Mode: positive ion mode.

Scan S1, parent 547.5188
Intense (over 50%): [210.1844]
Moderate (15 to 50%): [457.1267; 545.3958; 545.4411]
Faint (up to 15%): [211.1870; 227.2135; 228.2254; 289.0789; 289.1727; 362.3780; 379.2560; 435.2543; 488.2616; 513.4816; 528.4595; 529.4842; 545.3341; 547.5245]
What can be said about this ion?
Ranked ion formulas (unconfirmed): C35H67N2O2+, score 0.09. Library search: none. Retention 9.9 min.

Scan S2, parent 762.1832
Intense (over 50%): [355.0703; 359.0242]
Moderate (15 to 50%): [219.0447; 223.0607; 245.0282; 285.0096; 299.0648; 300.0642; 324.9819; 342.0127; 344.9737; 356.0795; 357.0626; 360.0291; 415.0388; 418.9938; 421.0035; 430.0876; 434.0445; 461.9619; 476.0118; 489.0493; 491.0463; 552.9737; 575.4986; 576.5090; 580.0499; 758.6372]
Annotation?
Reads as siloxane background ion. This scan alone may not settle the call. Retention 9.9 min.

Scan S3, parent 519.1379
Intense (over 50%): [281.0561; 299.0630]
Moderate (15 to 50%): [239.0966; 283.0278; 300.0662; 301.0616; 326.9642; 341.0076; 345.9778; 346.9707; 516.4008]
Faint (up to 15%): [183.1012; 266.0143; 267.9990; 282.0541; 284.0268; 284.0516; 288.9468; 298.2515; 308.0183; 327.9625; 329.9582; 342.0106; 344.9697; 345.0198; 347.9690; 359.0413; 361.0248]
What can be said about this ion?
Reads as siloxane background ion. Retention 8.5 min.

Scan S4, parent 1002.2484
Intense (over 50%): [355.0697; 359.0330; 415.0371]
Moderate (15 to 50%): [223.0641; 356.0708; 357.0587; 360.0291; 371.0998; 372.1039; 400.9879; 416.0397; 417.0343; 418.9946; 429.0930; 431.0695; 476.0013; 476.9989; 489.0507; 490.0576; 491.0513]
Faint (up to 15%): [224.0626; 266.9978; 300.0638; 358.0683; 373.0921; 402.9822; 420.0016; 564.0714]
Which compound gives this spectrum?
Reads as siloxane background ion. Retention 10.0 min.

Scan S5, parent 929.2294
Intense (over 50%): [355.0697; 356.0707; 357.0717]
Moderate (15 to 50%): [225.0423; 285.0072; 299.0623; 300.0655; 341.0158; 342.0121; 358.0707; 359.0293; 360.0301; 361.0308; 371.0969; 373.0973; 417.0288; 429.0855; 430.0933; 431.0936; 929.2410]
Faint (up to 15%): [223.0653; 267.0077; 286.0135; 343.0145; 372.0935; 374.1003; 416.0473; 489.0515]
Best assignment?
Reads as siloxane background ion. Retention 9.6 min.

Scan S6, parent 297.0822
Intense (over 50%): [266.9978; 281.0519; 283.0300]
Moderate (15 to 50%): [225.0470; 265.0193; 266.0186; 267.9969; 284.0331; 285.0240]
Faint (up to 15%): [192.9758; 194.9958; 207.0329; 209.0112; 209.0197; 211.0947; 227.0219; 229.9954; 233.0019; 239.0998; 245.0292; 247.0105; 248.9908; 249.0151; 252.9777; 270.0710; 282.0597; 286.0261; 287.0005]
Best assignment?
Reads as siloxane background ion. This scan alone may not settle the call. Retention 10.0 min.

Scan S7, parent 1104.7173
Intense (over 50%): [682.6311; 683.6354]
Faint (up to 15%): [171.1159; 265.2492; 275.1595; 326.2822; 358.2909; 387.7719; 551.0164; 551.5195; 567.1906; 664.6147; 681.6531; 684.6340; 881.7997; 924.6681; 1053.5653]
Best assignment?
[M+H]+ of C54H106NO19P; a weak lead is MIPC-D (C24), CCCCCCCCCCCCCCCCCCCCCC(O)C(O)C(=O)NC(COP(=O)(O)OC1C(O)C(O)C(O)C(O)C1OC1OC(CO)C(O)C(O)C1O)C(O)C(O)CCCCCCCCCCCCCC or something close to it. Retention 9.1 min.
Annotated peaks: m/z 682.6311 C42H84NO5+
Chance of each structure for C54H106NO19P [M+H]+: 0.15 MIPC-D (C24), CCCCCCCCCCCCCCCCCCCCCC(O)C(O)C(=O)NC(COP(=O)(O)OC1C(O)C(O)C(O)C(O)C1OC1OC(CO)C(O)C(O)C1O)C(O)C(O)CCCCCCCCCCCCCC; 0.85 other

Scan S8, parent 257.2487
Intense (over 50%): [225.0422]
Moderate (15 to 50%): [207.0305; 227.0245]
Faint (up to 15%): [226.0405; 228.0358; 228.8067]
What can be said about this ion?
Reads as siloxane background ion. Retention 5.0 min.

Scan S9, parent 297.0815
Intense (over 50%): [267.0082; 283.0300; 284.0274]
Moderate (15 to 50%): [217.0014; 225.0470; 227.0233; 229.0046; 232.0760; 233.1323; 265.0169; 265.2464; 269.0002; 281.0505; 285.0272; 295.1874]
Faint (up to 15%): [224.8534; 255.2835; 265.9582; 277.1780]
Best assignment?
Reads as siloxane background ion. This scan alone may not settle the call. Retention 8.6 min.

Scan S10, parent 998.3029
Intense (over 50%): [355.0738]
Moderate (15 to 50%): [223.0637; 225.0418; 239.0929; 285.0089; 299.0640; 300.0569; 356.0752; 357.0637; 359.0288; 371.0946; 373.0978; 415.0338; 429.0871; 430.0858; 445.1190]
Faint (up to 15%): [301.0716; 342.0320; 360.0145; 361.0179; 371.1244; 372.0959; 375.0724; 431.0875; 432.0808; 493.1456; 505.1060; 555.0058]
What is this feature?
Reads as siloxane background ion. This scan alone may not settle the call. Retention 10.2 min.

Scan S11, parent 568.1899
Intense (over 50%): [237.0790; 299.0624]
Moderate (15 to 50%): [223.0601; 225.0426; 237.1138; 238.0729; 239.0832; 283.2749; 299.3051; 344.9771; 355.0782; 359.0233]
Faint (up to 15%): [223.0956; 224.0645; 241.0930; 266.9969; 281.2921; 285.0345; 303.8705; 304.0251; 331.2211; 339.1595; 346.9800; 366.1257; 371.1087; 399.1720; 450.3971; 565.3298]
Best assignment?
Reads as siloxane background ion. This scan alone may not settle the call. Retention 9.3 min.

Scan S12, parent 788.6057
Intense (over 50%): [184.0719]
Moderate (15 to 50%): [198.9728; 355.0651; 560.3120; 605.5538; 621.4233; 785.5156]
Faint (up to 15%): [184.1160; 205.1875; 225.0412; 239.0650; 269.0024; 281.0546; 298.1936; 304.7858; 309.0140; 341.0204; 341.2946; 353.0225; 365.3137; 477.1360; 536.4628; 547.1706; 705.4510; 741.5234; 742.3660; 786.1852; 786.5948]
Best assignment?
Ion formula probably C44H85NO8P+. The selected precursor is its M+2 isotope peak. Retention 9.0 min.

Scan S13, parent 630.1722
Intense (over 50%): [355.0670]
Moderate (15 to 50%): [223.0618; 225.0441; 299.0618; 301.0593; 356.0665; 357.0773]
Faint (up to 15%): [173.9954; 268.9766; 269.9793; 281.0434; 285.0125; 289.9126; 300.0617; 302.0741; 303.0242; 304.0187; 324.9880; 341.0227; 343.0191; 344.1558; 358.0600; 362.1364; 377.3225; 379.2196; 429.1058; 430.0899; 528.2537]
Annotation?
Reads as siloxane background ion. This scan alone may not settle the call. Retention 8.1 min.

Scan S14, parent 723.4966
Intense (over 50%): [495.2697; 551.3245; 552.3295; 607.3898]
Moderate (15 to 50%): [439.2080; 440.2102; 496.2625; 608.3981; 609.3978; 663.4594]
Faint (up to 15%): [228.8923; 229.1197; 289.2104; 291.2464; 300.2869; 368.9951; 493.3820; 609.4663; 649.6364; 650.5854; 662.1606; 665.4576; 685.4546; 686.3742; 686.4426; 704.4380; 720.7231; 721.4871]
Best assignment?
Ion formula probably C39H73NaO8P+. Another ion of the same compound would help confirm this. Much of the strong signal is not assigned to this ion. Retention 9.9 min.

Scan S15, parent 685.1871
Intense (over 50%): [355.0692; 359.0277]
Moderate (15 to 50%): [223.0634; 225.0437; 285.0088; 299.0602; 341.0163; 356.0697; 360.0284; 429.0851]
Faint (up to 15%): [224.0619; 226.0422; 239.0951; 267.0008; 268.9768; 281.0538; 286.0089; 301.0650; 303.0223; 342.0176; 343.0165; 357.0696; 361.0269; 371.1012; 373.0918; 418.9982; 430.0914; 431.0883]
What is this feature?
Reads as siloxane background ion. Retention 9.6 min.

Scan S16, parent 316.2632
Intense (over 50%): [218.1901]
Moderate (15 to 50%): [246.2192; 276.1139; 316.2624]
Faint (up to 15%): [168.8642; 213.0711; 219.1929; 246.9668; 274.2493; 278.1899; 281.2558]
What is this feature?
Ion formula C21H34NO+; adduct and structure open. This scan alone may not settle the call. Retention 5.5 min.
Annotated peaks: m/z 218.1901 C15H24N+ (loss of C6H10O); m/z 316.2624 C21H34NO+ precursor

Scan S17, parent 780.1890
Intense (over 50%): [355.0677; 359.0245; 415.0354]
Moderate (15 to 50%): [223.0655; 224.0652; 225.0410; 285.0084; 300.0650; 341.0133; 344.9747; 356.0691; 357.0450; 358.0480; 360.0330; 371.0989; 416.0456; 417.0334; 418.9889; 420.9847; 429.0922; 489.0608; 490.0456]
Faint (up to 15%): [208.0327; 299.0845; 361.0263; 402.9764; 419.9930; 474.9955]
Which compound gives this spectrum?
Reads as siloxane background ion. Retention 8.8 min.

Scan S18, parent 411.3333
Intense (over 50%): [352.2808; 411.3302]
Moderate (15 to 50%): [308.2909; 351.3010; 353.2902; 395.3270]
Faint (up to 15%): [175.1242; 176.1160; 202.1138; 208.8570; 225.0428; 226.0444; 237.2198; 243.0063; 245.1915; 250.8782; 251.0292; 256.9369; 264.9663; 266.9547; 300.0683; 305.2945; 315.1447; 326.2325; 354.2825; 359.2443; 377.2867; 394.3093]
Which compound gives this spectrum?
Ion formula probably C22H43N4O3+. This scan alone may not settle the call. Retention 6.0 min.

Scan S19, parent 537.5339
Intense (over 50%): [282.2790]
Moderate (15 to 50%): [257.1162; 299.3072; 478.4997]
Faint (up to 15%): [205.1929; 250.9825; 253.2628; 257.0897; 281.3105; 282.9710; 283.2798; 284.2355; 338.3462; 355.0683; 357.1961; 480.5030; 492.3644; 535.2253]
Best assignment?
Likely formula C34H68N2O2 ([M+H]+, ion C34H69N2O2+). Retention 9.8 min.
Annotated peaks: m/z 253.2628 C16H33N2+; m/z 282.2790 C18H36NO+; m/z 478.4997 C32H64NO+ (loss of C2H5NO)
Chance of each structure for C34H68N2O2 [M+H]+: 0.46 N-[2-(hexadecanoylamino)ethyl]hexadecanamide, CCCCCCCCCCCCCCCC(=O)NCCNC(=O)CCCCCCCCCCCCCCC; 0.07 2-hexyl-N-[2-(2-hexyldecanoylamino)ethyl]decanamide, CCCCCCCCC(CCCCCC)C(=O)NCCNC(=O)C(CCCCCC)CCCCCCCC; 0.47 other

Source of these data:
MS platform: maXis
Method: C18 reversed phase, ESI, maXis Q-TOF
Run type: blank
Dataset: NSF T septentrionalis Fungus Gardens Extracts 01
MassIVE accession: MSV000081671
